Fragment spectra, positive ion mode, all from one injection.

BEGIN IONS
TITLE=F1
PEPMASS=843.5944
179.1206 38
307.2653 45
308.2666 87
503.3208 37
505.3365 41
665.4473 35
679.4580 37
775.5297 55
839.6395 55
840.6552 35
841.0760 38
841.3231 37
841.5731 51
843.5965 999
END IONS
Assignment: Mass differences fit C5H8 to 775.5297. Formula: undetermined. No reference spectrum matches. tR 696 s.

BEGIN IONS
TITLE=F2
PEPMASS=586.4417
165.0914 76
282.1609 55
306.1246 101 C16H21NO3P+
342.2157 38
362.1875 368 C20H29NO3P+
363.1927 87
418.2518 504 C24H37NO3P+
419.2546 132
474.3138 448 C28H45NO3P+
475.3192 117
530.3761 239 C32H53NO3P+ loss of C4H8
531.3791 65
541.4586 45
586.4413 999 C36H61NO3P+ (precursor)
END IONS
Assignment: Ion C36H61NO3P+, likely [M+H]+ of C36H60NO3P; structure open. Likely class: Benzene and substituted derivatives. tR 727 s.
Candidates for C36H60NO3P [M+H]+, with the chance of each: CCCCN(CCCC)P(=O)(Oc1ccc(C(C)(C)C)cc1C(C)(C)C)Oc1ccc(C(C)(C)C)cc1C(C)(C)C (in silico), p=11%; CC(C)(C)c1cc(C(C)(C)C)c(OP(N)(=O)Oc2c(C(C)(C)C)cc(C(C)(C)C)cc2C(C)(C)C)c(C(C)(C)C)c1 (in silico), p=3%; not listed, p=86%

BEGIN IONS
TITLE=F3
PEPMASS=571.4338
124.0860 26
202.0872 44
247.1656 46 C14H24NaO2+
499.3399 79 C29H48NaO5+ loss of C5H12
500.3395 76
515.3718 169 C30H52NaO5+ loss of C4H8
516.3764 49
568.4517 44
569.4573 44
571.4349 999 C34H60NaO5+ (precursor)
END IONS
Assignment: Best ion formula, uncertain: C34H60NaO5+. tR 726 s.

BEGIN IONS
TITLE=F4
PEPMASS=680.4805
383.1418 70 C22H24O4P+
439.2049 280 C26H32O4P+
440.2075 65
495.2677 760 C30H40O4P+
496.2718 251
497.2717 52
551.3309 204 C34H48O4P+
552.3336 86
607.3914 92 C38H56O4P+ loss of C4H11N
608.3937 57
663.4559 999 C42H64O4P+ loss of NH3
664.4587 420
665.4616 86
END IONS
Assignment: Likely Tris(2,4-di-tert-butylphenyl)phosphate, CC(C)(C)c1ccc(OP(=O)(Oc2ccc(C(C)(C)C)cc2C(C)(C)C)Oc2ccc(C(C)(C)C)cc2C(C)(C)C)c(C(C)(C)C)c1 (C42H63O4P, [M+NH4]+). Likely class: Organic phosphoric acids and derivatives. tR 672 s.
Candidates for C42H63O4P [M+NH4]+, with the chance of each: Tris(2,4-di-tert-butylphenyl)phosphate, CC(C)(C)c1ccc(OP(=O)(Oc2ccc(C(C)(C)C)cc2C(C)(C)C)Oc2ccc(C(C)(C)C)cc2C(C)(C)C)c(C(C)(C)C)c1, p=84%; not listed, p=16%

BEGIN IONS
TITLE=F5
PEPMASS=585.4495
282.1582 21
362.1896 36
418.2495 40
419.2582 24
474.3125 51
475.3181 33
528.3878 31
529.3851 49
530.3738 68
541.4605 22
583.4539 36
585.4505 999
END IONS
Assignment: Best ion formula, uncertain: C35H62NaO5+. Another ion of the same compound would help confirm this. tR 736 s.

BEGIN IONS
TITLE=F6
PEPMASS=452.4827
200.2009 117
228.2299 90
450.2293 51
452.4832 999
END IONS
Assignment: The ion is C30H62NO+. A better scan would help confirm this. tR 739 s.

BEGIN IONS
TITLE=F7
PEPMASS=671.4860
257.1515 404 C15H22NaO2+
258.1549 95
375.2274 67
477.3956 64 C30H53O4+
500.3486 69 C29H49NaO5+•
511.3784 104 C31H52NaO4+
512.3948 65
529.3300 68
554.4224 94
567.4330 94
568.4427 82 C35H61NaO4+•
611.4670 94
612.4763 92
671.4865 999 C39H68NaO7+ (precursor)
END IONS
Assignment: Best ion formula, uncertain: C39H68NaO7+. tR 709 s.
Candidates for C39H68O7 [M+Na]+, with the chance of each: Uvaricin, CCCCCCCCCCC(OC(C)=O)C1CCC(C2CCC(C(O)CCCCCCCCCCCCC3=CC(C)OC3=O)O2)O1, p=39%; not listed, p=61%

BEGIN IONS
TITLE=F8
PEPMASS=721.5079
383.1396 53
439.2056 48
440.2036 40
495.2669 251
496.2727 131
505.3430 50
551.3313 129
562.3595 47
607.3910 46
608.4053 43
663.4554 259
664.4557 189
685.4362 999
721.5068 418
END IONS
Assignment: Best ion formula, uncertain: C44H70N2O4P+. Another ion of the same compound would help confirm this. tR 706 s.

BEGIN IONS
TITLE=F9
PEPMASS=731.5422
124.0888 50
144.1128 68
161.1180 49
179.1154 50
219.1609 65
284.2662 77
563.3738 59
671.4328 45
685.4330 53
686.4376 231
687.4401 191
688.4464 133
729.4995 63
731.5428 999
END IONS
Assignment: Best ion formula, uncertain: C42H76NaO8+. A better scan would help confirm this. tR 739 s.

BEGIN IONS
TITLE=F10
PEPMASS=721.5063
439.2025 268 C26H32O4P+
440.2071 54
495.2664 818 C30H40O4P+
496.2699 337
551.3271 298 C34H48O4P+
552.3308 100
607.3918 104 C38H56O4P+
608.3893 67 C37H55NO4P+
663.4529 999 C42H64O4P+ loss of C2H6N2
664.4559 402
665.4600 76
685.4352 351
721.5049 69 C44H70N2O4P+ (precursor)
END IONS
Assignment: Best ion formula, uncertain: C44H70N2O4P+. Another ion of the same compound would help confirm this. tR 673 s.

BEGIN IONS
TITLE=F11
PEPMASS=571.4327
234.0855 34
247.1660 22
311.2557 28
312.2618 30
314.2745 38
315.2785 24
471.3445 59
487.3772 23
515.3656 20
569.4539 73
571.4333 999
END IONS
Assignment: Best ion formula, uncertain: C34H60NaO5+. A better scan would help confirm this. tR 732 s.

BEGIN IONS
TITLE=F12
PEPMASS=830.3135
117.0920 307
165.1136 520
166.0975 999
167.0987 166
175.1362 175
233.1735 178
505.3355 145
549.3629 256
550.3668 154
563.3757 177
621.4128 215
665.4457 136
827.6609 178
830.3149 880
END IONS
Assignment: Low-mass fragments fit 117.0920 C6H13O2+. Formula: undetermined. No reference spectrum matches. tR 707 s.

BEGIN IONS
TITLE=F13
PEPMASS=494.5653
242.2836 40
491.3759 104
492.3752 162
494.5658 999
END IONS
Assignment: Best ion formula, uncertain: C34H72N+. tR 692 s.

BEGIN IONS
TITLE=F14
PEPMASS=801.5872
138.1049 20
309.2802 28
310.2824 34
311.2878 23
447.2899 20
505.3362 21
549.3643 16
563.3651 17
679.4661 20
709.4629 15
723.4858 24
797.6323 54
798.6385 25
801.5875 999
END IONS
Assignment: Best ion formula, uncertain: C46H82NaO9+. Another ion of the same compound would help confirm this. tR 737 s.

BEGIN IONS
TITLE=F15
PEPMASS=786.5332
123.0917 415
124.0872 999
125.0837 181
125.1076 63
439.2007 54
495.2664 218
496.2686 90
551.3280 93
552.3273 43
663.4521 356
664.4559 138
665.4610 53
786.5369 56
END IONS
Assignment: Low-mass fragments fit 125.1076 C7H13N2+, 123.0917 C7H11N2+. Formula: undetermined. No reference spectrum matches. tR 673 s.

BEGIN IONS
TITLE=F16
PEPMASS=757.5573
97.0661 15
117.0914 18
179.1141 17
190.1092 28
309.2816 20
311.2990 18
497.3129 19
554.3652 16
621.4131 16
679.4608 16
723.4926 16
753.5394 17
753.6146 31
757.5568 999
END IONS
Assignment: Best ion formula, uncertain: C44H78NaO8+. Another ion of the same compound would help confirm this. tR 744 s.

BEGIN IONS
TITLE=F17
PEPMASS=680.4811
383.1399 84 C22H24O4P+
439.2026 340 C26H32O4P+
440.2084 98
495.2672 849 C30H40O4P+
496.2695 299
497.2738 76
551.3284 244 C34H48O4P+
552.3313 94
607.3878 162 C38H56O4P+ loss of C4H11N
608.3938 51
663.4549 999 C42H64O4P+ loss of NH3
664.4585 511 C42H65O4P+•
665.4567 116 C41H64NO4P+•
END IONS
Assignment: Likely Tris(2,4-di-tert-butylphenyl)phosphate, CC(C)(C)c1ccc(OP(=O)(Oc2ccc(C(C)(C)C)cc2C(C)(C)C)Oc2ccc(C(C)(C)C)cc2C(C)(C)C)c(C(C)(C)C)c1 (C42H63O4P, [M+NH4]+). Likely class: Organic phosphoric acids and derivatives. tR 706 s.
Candidates for C42H63O4P [M+NH4]+, with the chance of each: Tris(2,4-di-tert-butylphenyl)phosphate, CC(C)(C)c1ccc(OP(=O)(Oc2ccc(C(C)(C)C)cc2C(C)(C)C)Oc2ccc(C(C)(C)C)cc2C(C)(C)C)c(C(C)(C)C)c1, p=84%; not listed, p=16%

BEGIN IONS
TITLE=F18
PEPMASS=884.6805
161.1161 67 C8H17O3+
208.1357 108
233.1890 108 C16H25O+
309.2787 999 C20H37O2+
310.2835 201
505.3391 67 C26H49O9+
598.9023 71
607.3993 110
609.2703 72
665.4381 69
723.4854 74
751.5374 98
825.5592 69
884.6801 469 C50H94NO11+ (precursor)
END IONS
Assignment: Ion C50H94NO11+, likely [M+NH4]+ of C50H90O11; structure open. Likely class: Benzene and substituted derivatives. A better scan would help confirm this. tR 730 s.
Candidates for C50H90O11 [M+NH4]+, with the chance of each: CCCCCCCCC=CCCCCCCCC(=O)OCCOCCOCCOCCOCCOCCOCCOCCOCCOc1ccc(CCCCCCCC)cc1 (in silico), p=14%; not listed, p=86%

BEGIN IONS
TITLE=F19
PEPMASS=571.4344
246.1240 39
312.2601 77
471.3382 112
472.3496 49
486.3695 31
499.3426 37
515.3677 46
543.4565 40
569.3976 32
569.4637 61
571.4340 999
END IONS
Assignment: Best ion formula, uncertain: C34H60NaO5+. A better scan would help confirm this. tR 733 s.

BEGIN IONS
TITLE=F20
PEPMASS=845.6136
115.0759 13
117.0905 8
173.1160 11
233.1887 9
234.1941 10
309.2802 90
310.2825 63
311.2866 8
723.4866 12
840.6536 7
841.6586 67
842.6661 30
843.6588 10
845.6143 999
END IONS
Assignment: Best ion formula, uncertain: C48H86NaO10+. Another ion of the same compound would help confirm this. tR 733 s.

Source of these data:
Species: Cyanobacteria
Mass spectrometer: maXis
Title: Cyanobacteria Plate 32 33 34
Keywords: cyanobacterial extracts
Repository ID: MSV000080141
